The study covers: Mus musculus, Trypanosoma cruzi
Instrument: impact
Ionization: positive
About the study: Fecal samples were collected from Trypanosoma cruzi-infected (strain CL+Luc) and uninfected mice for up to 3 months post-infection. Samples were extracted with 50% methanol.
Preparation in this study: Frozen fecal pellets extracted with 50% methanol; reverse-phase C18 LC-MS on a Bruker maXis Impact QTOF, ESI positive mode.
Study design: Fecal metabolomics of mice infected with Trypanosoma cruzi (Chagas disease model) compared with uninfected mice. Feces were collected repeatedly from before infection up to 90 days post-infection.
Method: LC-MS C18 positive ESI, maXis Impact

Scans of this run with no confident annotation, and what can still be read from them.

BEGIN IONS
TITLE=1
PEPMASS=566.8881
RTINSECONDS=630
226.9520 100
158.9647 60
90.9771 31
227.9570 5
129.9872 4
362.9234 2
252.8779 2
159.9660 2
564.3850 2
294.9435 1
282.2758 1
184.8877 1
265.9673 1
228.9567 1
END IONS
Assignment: Likely inorganic or metal-containing ion. (p = 0.80)

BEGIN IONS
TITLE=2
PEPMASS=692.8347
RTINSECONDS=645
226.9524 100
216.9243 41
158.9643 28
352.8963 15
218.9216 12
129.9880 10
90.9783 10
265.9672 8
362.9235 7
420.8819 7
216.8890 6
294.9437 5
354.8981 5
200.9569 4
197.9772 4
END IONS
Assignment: Likely inorganic or metal-containing ion. (p = 0.80)

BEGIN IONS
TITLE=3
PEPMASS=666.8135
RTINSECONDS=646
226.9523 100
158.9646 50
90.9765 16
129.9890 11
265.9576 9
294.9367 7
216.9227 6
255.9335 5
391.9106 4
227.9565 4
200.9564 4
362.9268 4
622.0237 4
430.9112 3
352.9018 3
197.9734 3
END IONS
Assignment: Likely inorganic or metal-containing ion. (p = 0.80)

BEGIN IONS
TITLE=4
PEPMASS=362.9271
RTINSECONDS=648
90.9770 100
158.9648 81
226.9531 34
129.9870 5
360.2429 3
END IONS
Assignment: Likely inorganic or metal-containing ion. (p = 0.80)

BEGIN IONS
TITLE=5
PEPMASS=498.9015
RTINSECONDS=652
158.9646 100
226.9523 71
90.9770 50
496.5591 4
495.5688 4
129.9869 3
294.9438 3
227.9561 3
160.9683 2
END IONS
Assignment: Reads as salt cluster ion (C7H3O10F6Na6+). (p = 0.96)

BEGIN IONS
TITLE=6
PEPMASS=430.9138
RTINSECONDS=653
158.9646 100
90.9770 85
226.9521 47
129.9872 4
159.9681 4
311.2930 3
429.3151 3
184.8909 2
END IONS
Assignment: Likely inorganic or metal-containing ion. (p = 0.80)

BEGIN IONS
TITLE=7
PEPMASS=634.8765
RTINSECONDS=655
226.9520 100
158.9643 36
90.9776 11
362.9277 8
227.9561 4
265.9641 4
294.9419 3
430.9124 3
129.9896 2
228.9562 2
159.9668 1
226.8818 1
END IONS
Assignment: Likely inorganic or metal-containing ion. (p = 0.80)

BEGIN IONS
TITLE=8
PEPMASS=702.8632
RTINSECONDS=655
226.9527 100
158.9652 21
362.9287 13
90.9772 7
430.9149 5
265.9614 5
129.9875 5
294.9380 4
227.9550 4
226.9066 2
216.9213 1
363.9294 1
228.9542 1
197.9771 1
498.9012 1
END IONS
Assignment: Reads as salt cluster ion (C7H14O21P2Na9+). (p = 0.82)

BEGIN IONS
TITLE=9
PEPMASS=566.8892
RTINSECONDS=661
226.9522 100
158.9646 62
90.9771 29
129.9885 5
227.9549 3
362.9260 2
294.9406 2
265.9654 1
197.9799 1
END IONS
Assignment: Likely inorganic or metal-containing ion. (p = 0.80)

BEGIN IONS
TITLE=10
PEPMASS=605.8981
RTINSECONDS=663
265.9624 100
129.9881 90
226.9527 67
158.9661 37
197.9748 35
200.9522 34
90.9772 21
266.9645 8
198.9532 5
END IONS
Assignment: Likely inorganic or metal-containing ion. (p = 0.80)

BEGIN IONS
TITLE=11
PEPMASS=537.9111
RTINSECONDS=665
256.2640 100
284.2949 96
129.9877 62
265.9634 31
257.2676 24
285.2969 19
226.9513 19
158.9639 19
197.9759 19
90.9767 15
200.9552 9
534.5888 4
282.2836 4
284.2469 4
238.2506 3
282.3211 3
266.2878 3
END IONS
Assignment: Likely inorganic or metal-containing ion. This scan alone may not settle the call. (p = 0.57)

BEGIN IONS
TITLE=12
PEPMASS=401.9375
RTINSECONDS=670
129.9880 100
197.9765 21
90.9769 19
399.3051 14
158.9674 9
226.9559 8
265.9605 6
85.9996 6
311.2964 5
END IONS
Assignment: Likely inorganic or metal-containing ion. (p = 0.80)

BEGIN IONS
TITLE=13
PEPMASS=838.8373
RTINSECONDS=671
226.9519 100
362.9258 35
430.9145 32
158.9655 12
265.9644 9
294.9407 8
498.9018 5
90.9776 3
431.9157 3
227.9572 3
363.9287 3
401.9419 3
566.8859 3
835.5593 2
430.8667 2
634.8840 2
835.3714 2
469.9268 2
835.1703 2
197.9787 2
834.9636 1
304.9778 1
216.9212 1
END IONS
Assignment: Reads as salt cluster ion (C9H8O17F12P2Na7+). (p = 0.76)

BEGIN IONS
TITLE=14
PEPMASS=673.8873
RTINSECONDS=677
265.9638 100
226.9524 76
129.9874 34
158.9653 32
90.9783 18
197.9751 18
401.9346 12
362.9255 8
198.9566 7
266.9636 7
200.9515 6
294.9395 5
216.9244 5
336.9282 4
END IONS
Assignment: Likely inorganic or metal-containing ion. (p = 0.80)

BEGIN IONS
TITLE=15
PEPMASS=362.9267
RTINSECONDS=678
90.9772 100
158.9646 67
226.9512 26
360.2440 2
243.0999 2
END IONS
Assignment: Likely inorganic or metal-containing ion. (p = 0.80)
